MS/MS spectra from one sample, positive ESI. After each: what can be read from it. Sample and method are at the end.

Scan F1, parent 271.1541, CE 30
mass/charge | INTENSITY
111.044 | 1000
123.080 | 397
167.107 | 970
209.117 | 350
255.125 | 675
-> Ion formula probably C14H23O5+. This ion alone may not settle the call. Confidence 0.88. The spectrum may be mixed. RT 1772 s.
Peak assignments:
  111.044 = C6H7O2+ (C8H16O3 lost)
  123.080 = C8H11O+ (C6H12O4 lost)
  167.107 = C10H15O2+ (C4H8O3 lost)
  209.117 = C12H17O3+ (C2H6O2 lost)

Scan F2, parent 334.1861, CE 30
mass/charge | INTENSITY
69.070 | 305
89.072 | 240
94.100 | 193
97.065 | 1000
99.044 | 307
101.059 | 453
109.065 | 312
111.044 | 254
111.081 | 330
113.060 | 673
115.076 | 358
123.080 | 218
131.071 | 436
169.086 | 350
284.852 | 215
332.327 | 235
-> C15H28NO7+; most likely C15H24O7 as [M+NH4]+. No structure assigned. Confidence 0.78. The spectrum may be mixed. RT 1773 s.
Peak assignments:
  69.070 = C5H9+
  97.065 = C6H9O+
  99.044 = C5H7O2+
  101.059 = C5H9O2+
  109.065 = C7H9O+
  111.044 = C6H7O2+
  111.081 = C7H11O+
  113.060 = C6H9O2+
  115.076 = C6H11O2+
  123.080 = C8H11O+
  131.071 = C6H11O3+
  169.086 = C9H13O3+ (C6H15NO4 lost)

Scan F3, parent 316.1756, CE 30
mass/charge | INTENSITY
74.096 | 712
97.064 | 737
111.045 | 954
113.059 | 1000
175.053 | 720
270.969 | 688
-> The ion is C15H26NO6+. This scan alone may not settle the call. Confidence 0.93. The spectrum may be mixed. RT 1773 s.
Peak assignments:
  74.096 = C4H12N+
  97.064 = C6H9O+
  111.045 = C6H7O2+
  113.059 = C6H9O2+

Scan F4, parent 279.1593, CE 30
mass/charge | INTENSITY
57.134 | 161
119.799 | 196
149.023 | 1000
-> The ion is C16H23O4+. Likely class: Benzene and substituted derivatives. This scan alone may not settle the call. Confidence 0.96. The spectrum may be mixed. RT 1772 s.
Peak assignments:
  149.023 = C8H5O3+ (C8H18O lost)
Possible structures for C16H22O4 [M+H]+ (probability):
  23% Dibutyl phthalate, CCCCOC(=O)c1ccccc1C(=O)OCCCC
  5% Diisobutyl phthalate, CC(C)COC(=O)c1ccccc1C(=O)OCC(C)C
  4% Octyl hydrogen phthalate, CCCCCCCCOC(=O)c1ccccc1C(=O)O
  68% none of these

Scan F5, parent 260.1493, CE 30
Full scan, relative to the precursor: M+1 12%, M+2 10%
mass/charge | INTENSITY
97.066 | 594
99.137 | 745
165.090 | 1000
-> Ion formula probably C12H22NO5+. RT 1772 s.

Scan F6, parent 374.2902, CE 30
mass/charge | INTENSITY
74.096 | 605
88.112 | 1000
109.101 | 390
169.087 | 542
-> Ion formula probably C20H40NO5+. Confidence 0.63. The spectrum may be mixed. RT 1772 s.
Peak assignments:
  74.096 = C4H12N+
  88.112 = C5H14N+
  109.101 = C8H13+
  169.087 = C9H13O3+

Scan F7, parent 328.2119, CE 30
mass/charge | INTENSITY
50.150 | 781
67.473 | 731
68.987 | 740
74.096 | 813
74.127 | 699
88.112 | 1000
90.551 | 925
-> Ion formula probably C17H30NO5+. This scan alone may not settle the call. Some main peaks are unassigned, so the spectrum may be mixed. The spectrum may be mixed. RT 1772 s.

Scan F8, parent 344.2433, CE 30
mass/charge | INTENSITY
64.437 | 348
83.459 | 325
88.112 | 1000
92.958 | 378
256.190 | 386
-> Ion formula probably C18H34NO5+. Confidence 0.72. The spectrum may be mixed. RT 1773 s.
Peak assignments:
  88.112 = C5H14N+
  256.190 = C14H26NO3+ (C4H8O2 lost)

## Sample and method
Mass spectrometer: Thermo Orbitrap ID-X Tribrid
Study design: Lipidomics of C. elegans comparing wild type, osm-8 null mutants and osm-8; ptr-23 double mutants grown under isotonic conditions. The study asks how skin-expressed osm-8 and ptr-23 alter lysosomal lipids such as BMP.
Method: positive mode lipidomics, C18
Run type: pooled QC
This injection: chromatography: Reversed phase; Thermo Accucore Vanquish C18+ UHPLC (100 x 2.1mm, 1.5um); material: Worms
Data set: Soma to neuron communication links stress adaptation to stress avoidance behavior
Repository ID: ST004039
